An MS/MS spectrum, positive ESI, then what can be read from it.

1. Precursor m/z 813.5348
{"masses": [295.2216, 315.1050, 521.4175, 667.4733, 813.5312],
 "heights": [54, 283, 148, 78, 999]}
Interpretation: Tentative composition C42H78NaO13+. Retention time: 19.1 min.

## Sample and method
Organism: Burkholderia thailandensis
Instrument: impact II
Material: bacterial culture extract
